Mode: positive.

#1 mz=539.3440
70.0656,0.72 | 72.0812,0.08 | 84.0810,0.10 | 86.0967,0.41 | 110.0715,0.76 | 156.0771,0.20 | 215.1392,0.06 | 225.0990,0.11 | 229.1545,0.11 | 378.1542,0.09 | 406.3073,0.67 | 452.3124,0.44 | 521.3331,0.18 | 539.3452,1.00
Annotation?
Tentative composition C27H47N4O7+. Confidence 0.70. Elutes at 4.0 min.

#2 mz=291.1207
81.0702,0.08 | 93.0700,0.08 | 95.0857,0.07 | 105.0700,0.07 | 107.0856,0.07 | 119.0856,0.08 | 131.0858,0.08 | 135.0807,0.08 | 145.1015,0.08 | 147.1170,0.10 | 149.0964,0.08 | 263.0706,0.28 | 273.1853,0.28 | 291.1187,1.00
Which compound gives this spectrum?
Likely formula C14H20O5 ([M+Na]+, ion C14H20NaO5+). Confidence 0.74. Elutes at 4.2 min.

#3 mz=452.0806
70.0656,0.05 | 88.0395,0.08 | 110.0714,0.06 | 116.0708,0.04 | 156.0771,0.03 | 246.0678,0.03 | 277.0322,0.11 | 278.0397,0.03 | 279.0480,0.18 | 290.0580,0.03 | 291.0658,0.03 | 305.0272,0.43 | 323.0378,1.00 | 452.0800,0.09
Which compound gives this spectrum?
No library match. No formula scored well. Precursor loses C5H7NO3 to 323.0378. Small ions: 110.0714 C5H8N3+, 88.0395 C3H6NO2+, 70.0656 C4H8N+. Elutes at 4.4 min.

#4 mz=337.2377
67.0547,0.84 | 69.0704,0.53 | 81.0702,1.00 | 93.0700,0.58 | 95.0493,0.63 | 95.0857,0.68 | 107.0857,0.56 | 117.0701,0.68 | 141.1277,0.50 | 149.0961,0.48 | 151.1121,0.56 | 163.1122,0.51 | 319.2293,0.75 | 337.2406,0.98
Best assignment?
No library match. No formula scored well. Small ions: 151.1121 C10H15O+, 117.0701 C9H9+, 107.0857 C8H11+, 95.0857 C7H11+, 95.0493 C6H7O+, 93.0700 C7H9+, 81.0702 C6H9+, 67.0547 C5H7+. Elutes at 4.4 min.

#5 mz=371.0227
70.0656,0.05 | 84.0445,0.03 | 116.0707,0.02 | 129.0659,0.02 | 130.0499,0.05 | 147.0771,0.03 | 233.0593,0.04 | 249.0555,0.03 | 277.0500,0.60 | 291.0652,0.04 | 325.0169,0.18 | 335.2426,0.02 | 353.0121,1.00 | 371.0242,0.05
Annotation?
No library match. Ranked ion formulas (unconfirmed): C10H17N2O7P2S+ 0.11. Precursor loses H2O to 353.0121, CH2O2 to 325.0169. Small ions: 70.0656 C4H8N+. Elutes at 4.5 min.

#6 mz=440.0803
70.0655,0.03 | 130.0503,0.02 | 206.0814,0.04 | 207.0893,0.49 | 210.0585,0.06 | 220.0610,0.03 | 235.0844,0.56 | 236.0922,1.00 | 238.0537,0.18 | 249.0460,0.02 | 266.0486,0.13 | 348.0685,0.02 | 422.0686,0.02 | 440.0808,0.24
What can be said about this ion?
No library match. Ranked ion formulas (unconfirmed): C22H18NO7S+ 0.89. Top candidate: [M+H]+ of C22H17NO7S. Elutes at 4.5 min.

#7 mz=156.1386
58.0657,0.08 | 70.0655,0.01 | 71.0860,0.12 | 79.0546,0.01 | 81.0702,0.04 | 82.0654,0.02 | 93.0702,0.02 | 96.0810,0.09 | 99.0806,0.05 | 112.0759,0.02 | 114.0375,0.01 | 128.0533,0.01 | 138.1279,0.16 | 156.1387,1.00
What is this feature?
Tentatively 2-aminonon-2-en-4-one, CCCCCC(=O)C=C(C)N (C9H17NO, [M+H]+). Confidence 0.58. Elutes at 4.5 min.
Ranked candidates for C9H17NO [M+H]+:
- 2-aminonon-2-en-4-one, CCCCCC(=O)C=C(C)N: 0.58
- 2-imino-7-methyloctan-4-one, CC(=N)CC(=O)CCC(C)C: 0.12
- something else: 0.30

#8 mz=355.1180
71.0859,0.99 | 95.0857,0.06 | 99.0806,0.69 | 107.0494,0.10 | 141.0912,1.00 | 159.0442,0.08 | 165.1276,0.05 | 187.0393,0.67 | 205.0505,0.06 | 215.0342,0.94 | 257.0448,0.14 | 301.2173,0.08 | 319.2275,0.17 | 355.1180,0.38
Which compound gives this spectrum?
Likely formula C20H18O6 ([M+H]+, ion C20H19O6+). Confidence 0.79. Elutes at 4.6 min.

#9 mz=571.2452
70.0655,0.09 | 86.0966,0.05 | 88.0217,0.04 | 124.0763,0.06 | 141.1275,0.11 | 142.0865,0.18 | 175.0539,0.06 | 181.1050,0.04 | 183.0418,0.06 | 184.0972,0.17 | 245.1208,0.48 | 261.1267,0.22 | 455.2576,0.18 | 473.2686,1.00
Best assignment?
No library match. Ranked ion formulas (unconfirmed): C23H44N2O10PS+ 0.17. Precursor loses H3PO4 to 473.2686. Small ions: 142.0865 C7H12NO2+, 141.1275 C9H17O+, 124.0763 C7H10NO+, 86.0966 C5H12N+, 70.0655 C4H8N+. Elutes at 4.7 min.

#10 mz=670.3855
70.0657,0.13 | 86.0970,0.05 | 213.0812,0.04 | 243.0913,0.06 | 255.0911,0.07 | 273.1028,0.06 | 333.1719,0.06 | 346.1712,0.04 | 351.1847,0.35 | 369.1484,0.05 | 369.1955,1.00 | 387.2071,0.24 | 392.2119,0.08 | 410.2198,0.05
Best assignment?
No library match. No formula scored well. Small ions: 86.0970 C5H12N+, 70.0657 C4H8N+. Elutes at 4.9 min.

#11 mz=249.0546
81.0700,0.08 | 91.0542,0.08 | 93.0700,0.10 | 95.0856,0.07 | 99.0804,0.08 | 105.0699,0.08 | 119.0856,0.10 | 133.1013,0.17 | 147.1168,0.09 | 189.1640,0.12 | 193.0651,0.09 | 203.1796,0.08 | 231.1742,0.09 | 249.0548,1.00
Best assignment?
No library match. No formula scored well. Small ions: 99.0804 C6H11O+, 95.0856 C7H11+, 93.0700 C7H9+, 91.0542 C7H7+, 81.0700 C6H9+. Elutes at 4.9 min.

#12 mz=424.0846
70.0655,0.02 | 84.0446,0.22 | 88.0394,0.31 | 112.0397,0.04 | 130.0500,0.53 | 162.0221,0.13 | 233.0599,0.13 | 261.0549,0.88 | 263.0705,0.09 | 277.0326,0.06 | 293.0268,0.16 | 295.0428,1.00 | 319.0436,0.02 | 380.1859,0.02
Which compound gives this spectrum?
Tentative composition C22H18NO6S+. Confidence 0.79. Elutes at 5.0 min.

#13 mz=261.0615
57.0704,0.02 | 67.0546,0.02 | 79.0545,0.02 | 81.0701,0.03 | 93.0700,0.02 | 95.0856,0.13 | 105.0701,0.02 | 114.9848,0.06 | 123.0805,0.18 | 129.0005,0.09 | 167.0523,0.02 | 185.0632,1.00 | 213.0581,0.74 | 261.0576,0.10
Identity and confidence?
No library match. Ranked ion formulas (unconfirmed): C11H17O3S2+ 0.81. Precursor loses CH4S to 213.0581. Elutes at 5.0 min.

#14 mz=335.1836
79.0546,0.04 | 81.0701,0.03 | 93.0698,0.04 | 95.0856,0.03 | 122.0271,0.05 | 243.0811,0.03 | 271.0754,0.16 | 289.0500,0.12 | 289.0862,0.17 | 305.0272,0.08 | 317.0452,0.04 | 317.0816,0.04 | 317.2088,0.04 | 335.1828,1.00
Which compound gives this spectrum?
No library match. No formula scored well. Small ions: 95.0856 C7H11+, 93.0698 C7H9+, 81.0701 C6H9+, 79.0546 C6H7+. Elutes at 5.0 min.

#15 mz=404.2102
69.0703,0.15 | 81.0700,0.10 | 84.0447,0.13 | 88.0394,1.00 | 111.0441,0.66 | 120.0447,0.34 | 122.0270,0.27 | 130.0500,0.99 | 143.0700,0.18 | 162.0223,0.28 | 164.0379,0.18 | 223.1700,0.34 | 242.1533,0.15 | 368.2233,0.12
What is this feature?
Tentative composition C19H34NO6S+. Confidence 0.55. Elutes at 5.1 min.

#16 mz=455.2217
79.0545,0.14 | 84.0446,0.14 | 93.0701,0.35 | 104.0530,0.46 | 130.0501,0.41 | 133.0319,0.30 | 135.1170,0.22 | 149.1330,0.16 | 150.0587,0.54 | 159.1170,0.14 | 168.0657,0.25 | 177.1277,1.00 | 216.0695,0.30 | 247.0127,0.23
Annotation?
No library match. Ranked ion formulas (unconfirmed): C22H35N2O6S+ 0.68. Small ions: 168.0657 C8H10NO3+, 159.1170 C12H15+, 149.1330 C11H17+, 135.1170 C10H15+, 130.0501 C5H8NO3+, 93.0701 C7H9+, 84.0446 C4H6NO+, 79.0545 C6H7+. Elutes at 5.2 min.

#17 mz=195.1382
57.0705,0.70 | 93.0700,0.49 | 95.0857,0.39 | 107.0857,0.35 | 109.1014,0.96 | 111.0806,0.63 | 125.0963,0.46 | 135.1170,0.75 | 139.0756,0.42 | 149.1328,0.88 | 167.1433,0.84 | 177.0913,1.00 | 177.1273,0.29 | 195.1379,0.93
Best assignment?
Composition C12H19O2+; not identified further. Confidence 1.00. Elutes at 5.3 min.

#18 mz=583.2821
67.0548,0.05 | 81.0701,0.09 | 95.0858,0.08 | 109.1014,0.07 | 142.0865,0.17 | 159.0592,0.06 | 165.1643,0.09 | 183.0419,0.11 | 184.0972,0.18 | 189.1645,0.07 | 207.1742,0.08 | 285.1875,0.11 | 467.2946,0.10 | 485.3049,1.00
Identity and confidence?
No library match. No formula scored well. Precursor loses H3PO4 to 485.3049. Small ions: 165.1643 C12H21+, 142.0865 C7H12NO2+, 109.1014 C8H13+, 95.0858 C7H11+, 81.0701 C6H9+, 67.0548 C5H7+. Elutes at 5.3 min.

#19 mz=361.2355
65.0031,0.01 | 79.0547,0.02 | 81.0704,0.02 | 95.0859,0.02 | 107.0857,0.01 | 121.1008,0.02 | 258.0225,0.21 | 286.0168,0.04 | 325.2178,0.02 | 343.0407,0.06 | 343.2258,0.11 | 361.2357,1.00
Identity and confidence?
Tentative composition C20H34NaO4+. Elutes at 5.3 min.

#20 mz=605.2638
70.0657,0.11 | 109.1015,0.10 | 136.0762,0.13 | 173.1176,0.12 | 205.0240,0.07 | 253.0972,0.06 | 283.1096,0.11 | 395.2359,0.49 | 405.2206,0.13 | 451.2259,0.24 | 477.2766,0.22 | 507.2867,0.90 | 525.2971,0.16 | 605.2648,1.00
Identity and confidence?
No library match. No formula scored well. Precursor loses HPO3 to 525.2971, H3PO4 to 507.2867. Small ions: 173.1176 C9H17O3+, 136.0762 C8H10NO+, 109.1015 C8H13+, 70.0657 C4H8N+. Elutes at 5.4 min.

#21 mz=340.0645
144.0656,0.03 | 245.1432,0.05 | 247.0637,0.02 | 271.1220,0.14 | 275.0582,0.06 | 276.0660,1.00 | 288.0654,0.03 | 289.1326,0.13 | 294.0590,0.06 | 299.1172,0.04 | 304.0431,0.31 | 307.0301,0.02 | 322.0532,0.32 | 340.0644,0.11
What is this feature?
Tentative composition C18H14NO4S+. Confidence 0.75. Elutes at 5.4 min.

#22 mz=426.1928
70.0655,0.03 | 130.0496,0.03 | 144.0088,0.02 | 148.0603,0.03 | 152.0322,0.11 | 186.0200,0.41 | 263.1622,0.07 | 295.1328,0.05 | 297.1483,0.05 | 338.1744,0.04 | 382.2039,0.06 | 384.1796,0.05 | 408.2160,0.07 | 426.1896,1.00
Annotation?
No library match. No formula scored well. Precursor loses CO2 to 382.2039. Small ions: 130.0496 C5H8NO3+, 70.0655 C4H8N+. Elutes at 5.4 min.

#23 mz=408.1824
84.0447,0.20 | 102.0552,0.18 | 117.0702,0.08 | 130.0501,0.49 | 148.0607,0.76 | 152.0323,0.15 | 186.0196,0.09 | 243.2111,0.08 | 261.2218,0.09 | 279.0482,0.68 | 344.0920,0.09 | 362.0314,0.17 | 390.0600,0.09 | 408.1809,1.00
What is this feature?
Likely formula C19H31NO5S ([M+Na]+, ion C19H31NNaO5S+). Class: Carboxylic acids and derivatives. Another ion of the same compound would help confirm this. Confidence 0.74. Elutes at 5.5 min.

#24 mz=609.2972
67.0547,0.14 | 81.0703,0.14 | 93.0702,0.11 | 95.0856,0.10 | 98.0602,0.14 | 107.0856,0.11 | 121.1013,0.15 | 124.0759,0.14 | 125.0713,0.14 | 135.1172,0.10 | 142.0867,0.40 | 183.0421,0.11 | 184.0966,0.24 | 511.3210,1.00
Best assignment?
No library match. No formula scored well. Precursor loses H3PO4 to 511.3210. Small ions: 142.0867 C7H12NO2+, 125.0713 C6H9N2O+, 124.0759 C7H10NO+, 121.1013 C9H13+, 98.0602 C5H8NO+, 93.0702 C7H9+, 81.0703 C6H9+, 67.0547 C5H7+. Elutes at 5.5 min.

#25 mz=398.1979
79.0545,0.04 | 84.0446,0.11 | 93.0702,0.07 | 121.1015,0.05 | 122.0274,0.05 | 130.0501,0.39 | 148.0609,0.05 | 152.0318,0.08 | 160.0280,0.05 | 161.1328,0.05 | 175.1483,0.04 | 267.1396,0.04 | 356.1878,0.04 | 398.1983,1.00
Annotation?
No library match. No formula scored well. Precursor loses C2H2O to 356.1878. Small ions: 161.1328 C12H17+, 148.0609 C5H10NO4+, 130.0501 C5H8NO3+, 121.1015 C9H13+, 93.0702 C7H9+, 84.0446 C4H6NO+, 79.0545 C6H7+. Elutes at 5.7 min.

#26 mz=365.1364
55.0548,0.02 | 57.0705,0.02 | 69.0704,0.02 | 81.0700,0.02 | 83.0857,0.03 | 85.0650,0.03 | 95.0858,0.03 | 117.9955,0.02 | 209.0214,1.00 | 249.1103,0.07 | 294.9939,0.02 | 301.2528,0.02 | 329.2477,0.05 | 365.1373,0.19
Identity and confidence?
Tentative composition C20H22NaO5+. Confidence 0.55. Elutes at 5.7 min.

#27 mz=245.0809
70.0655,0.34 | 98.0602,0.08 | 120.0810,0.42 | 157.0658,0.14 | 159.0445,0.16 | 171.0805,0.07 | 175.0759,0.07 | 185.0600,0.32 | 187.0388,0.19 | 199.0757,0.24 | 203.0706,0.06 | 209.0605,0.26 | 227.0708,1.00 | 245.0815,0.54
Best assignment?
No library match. No formula scored well. Precursor loses H2O to 227.0708, 2 H2O to 209.0605, CH2O2 to 199.0757, C2H4O2 to 185.0600. Small ions: 98.0602 C5H8NO+, 70.0655 C4H8N+. Elutes at 5.7 min.

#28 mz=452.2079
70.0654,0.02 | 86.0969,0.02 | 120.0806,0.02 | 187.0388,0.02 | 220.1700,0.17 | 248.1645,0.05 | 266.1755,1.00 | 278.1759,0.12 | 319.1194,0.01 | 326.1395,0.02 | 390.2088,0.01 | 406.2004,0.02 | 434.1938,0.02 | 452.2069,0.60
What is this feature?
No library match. Ranked ion formulas (unconfirmed): C26H30NO6+ 0.85; C21H35NNaO6S+ 0.13. Elutes at 5.8 min.

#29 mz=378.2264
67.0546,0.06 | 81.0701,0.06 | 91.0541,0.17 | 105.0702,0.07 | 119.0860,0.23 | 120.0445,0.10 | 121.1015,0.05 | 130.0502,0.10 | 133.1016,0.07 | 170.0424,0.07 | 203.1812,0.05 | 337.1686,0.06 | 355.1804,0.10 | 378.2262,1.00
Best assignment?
Tentative composition C19H33NNaO5+. Another ion of the same compound would help confirm this. Confidence 0.57. Elutes at 6.0 min.

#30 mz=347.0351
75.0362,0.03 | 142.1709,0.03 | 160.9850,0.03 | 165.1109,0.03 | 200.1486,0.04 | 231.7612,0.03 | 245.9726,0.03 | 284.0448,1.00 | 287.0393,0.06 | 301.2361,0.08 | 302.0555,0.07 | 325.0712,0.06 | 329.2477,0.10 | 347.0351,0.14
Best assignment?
Tentative composition C18H12NaO4S+. Another ion of the same compound would help confirm this. Confidence 0.69. Elutes at 6.1 min.

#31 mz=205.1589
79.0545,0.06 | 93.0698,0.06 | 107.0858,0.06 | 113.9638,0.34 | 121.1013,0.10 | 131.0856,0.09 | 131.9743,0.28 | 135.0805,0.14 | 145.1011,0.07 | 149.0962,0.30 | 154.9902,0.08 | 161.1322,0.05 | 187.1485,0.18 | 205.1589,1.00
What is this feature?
Composition C14H21O+; not identified further. Confidence 1.00. Elutes at 6.3 min.

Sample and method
Species named by the depositors: Bacteria
Acquired on: Q Exactive
Run details: treatment: iron added; strain: JB182
Project: Cheese culture extracts 20190516
MassIVE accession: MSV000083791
